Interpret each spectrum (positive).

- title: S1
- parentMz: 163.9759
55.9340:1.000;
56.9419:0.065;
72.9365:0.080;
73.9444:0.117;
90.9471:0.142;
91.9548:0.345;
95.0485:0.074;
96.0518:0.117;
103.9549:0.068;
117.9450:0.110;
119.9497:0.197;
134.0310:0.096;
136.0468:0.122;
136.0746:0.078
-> Reads as iron adduct ion (FeC3H8O4+). Observed at 10.0 min.

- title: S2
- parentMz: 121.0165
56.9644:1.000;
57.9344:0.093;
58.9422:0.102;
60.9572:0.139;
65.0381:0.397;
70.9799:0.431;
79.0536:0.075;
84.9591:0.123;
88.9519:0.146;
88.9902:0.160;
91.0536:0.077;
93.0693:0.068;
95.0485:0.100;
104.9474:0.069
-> Reads as calcium adduct ion (CaC2H9O3+). Observed at 10.0 min.

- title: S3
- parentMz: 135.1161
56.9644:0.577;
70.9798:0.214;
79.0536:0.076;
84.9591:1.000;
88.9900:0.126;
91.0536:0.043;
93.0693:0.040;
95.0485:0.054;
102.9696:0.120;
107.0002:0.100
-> Ion formula probably C10H15+. Another ion of the same compound would help confirm this. Much of the strong signal is not assigned to this ion. Observed at 10.0 min.

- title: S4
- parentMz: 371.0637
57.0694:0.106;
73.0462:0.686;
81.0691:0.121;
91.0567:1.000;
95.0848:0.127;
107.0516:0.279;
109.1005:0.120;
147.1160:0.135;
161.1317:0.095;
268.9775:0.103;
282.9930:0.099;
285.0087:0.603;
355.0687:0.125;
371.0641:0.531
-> Likely siloxane background ion. Observed at 10.0 min.

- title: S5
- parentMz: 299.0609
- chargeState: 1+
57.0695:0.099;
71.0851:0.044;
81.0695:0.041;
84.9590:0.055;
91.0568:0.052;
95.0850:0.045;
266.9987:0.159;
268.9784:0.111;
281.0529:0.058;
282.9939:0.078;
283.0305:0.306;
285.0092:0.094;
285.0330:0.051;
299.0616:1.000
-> By mass alone: 95.0850 C7H11+, 81.0695 C6H9+, 71.0851 C5H11+, 57.0695 C4H9+. Observed at 10.0 min.

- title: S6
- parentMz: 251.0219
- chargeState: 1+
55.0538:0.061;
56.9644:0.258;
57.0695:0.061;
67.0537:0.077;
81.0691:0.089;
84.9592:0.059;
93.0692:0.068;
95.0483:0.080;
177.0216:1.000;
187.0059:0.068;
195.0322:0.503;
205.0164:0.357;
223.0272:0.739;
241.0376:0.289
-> Reads as calcium adduct ion (CaC10H11O5+). Observed at 10.0 min.

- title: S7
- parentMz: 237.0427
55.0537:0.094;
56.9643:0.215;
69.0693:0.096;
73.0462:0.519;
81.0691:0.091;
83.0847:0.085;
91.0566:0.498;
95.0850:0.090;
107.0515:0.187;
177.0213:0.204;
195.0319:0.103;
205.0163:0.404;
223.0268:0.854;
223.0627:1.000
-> Precursor loses CH4O to 205.0163, C2H2O to 195.0319, C2H4O2 to 177.0213. By mass alone: 95.0850 C7H11+, 83.0847 C6H11+, 81.0691 C6H9+, 69.0693 C5H9+, 55.0537 C4H7+. Observed at 10.0 min.

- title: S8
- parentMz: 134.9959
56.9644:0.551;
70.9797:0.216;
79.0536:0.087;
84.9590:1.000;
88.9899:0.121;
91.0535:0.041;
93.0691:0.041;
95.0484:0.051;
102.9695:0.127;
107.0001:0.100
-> Reads as calcium adduct ion (CaC2H7O4+). Observed at 10.0 min.

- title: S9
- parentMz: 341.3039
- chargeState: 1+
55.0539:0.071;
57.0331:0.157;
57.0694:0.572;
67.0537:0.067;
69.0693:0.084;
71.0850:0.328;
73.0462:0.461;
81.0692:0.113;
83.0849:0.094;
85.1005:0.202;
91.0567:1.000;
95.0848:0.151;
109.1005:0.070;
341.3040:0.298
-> Composition C21H41O3+; not identified further. Class: Glycerolipids. Observed at 10.0 min.
Fragment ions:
55.0539: C4H7+
57.0331: C3H5O+
57.0694: C4H9+
67.0537: C5H7+
69.0693: C5H9+
71.0850: C5H11+
81.0692: C6H9+
83.0849: C6H11+
85.1005: C6H13+
95.0848: C7H11+
109.1005: C8H13+
341.3040: precursor

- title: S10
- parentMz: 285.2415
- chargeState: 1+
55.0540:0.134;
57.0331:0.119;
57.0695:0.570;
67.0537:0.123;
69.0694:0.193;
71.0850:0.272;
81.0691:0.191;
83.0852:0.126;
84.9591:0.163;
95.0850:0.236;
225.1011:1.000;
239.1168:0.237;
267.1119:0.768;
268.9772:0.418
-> Ion formula probably C17H33O3+. This spectrum alone may not be enough to confirm it. Observed at 10.0 min.

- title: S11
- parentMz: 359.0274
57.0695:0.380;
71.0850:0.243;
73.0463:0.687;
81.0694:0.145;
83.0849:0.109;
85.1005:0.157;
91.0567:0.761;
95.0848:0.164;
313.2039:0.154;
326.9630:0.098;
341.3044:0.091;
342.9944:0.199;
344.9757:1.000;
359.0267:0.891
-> By mass alone: 95.0848 C7H11+, 85.1005 C6H13+, 83.0849 C6H11+, 81.0694 C6H9+, 71.0850 C5H11+, 57.0695 C4H9+. Observed at 10.0 min.

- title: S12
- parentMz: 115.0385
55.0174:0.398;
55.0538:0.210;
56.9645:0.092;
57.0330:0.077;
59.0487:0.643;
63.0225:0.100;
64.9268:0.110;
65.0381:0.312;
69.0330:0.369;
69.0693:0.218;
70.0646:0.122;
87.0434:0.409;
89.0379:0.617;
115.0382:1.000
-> Precursor loses CO to 87.0434, CH2O2 to 69.0330, C2H4O2 to 55.0174. By mass alone: 87.0434 C4H7O2+, 69.0330 C4H5O+, 65.0381 C5H5+, 63.0225 C5H3+, 59.0487 C3H7O+, 57.0330 C3H5O+, 55.0538 C4H7+, 55.0174 C3H3O+. Observed at 10.1 min.

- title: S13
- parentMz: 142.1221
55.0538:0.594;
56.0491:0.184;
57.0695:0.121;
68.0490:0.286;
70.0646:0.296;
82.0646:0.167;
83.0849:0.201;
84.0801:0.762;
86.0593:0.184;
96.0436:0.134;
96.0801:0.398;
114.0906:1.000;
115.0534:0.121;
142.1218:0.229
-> Ion C8H16NO+, likely [M+H]+ of C8H15NO; structure open. Observed at 10.1 min.
Fragment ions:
55.0538: C4H7+ loss of C4H9NO
56.0491: C3H6N+ loss of C5H10O
57.0695: C4H9+ loss of C4H7NO
68.0490: C4H6N+ loss of C4H10O
70.0646: C4H8N+ loss of C4H8O
82.0646: C5H8N+ loss of C3H8O
83.0849: C6H11+ loss of C2H5NO
84.0801: C5H10N+ loss of C3H6O
86.0593: C4H8NO+ loss of C4H8
96.0801: C6H10N+ loss of C2H6O
114.0906: C6H12NO+ loss of C2H4
142.1218: precursor
Possible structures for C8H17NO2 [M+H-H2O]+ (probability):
0.11 Pregabalin, CC(C)CC(CN)CC(=O)O
0.89 something else

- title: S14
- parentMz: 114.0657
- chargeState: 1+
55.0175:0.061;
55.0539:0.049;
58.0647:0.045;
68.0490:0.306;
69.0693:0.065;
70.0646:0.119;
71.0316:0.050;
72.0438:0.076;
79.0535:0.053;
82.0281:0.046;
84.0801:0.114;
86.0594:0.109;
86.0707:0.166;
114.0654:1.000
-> Ion C4H8N3O+, likely [M+H]+ of C4H7N3O; structure open. Observed at 10.1 min.

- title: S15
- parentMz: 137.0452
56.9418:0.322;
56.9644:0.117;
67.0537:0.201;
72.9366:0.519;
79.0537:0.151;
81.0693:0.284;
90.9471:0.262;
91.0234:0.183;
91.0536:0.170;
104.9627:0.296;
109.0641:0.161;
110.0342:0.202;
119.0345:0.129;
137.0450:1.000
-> Composition C5H5N4O+; not identified further. Much of the strong signal is not assigned to this ion. Observed at 10.1 min.

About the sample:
Species: Homo sapiens
Instrument: Orbitrap Fusion Lumos
Sample: extract: cold ethanol protein precipitation; group: suite 1 material C; material: plasma (NIST RM 8231 suite); method: C18 HSS T3, positive mode
Project: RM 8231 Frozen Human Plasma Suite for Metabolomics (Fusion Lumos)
